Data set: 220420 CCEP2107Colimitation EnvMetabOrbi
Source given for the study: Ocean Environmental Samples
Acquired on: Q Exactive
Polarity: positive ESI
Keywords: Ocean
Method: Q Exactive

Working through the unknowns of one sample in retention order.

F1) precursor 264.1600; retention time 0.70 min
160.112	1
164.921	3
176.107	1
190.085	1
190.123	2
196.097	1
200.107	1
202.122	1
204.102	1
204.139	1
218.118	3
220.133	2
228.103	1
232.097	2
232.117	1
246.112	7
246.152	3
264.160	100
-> Composition C15H22NO3+; not identified further.

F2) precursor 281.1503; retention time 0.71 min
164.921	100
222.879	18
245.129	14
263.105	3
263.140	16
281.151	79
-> Tentative composition C14H21N2O4+. A better scan would help confirm this.

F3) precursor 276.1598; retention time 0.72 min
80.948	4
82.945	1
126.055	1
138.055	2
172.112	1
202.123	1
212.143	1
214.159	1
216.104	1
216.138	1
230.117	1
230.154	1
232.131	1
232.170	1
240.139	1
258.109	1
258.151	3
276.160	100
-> Tentative composition C16H22NO3+.

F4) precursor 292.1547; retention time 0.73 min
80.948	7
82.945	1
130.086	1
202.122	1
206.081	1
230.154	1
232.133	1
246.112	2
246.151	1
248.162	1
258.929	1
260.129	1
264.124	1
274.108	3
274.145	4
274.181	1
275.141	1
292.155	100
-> Composition C16H22NO4+; not identified further. A better scan would help confirm this.

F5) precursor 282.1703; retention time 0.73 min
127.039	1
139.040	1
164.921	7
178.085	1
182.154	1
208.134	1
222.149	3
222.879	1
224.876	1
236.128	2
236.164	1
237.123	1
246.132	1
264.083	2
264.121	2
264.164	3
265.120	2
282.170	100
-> Composition C15H24NO4+; not identified further. A better scan would help confirm this.

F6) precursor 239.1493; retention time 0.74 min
80.948	3
82.945	5
89.060	100	C4H9O2+ from *CCOCCO
133.086	45	C6H13O3+ from *CCOCCOCCO
177.114	4
180.895	18
221.093	5
221.129	4
-> Likely pentaethylene glycol, OCCOCCOCCOCCOCCO (C10H22O6, [M+H]+). Likely class: Organooxygen compounds. A better scan would help confirm this. Estimated probability 0.73.
Chance of each structure for C10H22O6 [M+H]+: pentaethylene glycol, OCCOCCOCCOCCOCCO 0.73 | none of these 0.27

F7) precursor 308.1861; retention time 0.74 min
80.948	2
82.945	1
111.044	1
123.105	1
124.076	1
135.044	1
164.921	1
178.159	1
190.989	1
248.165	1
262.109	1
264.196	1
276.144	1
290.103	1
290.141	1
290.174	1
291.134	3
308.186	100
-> Composition C17H26NO4+; not identified further. A better scan would help confirm this.

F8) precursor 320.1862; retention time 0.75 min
80.948	2
176.144	2	C12H18N+
198.897	1
202.123	1	C13H16NO+
206.050	1
216.907	1
230.154	5	C15H20NO+
246.148	1	C15H20NO2+
258.150	2	C16H20NO2+
276.162	2
276.197	1	C17H26NO2+
285.096	1
296.864	2
302.144	2
302.178	1
302.868	1
303.134	1
320.186	100	C18H26NO4+ precursor
-> Tentative composition C18H26NO4+. A better scan would help confirm this. Estimated probability 0.81.
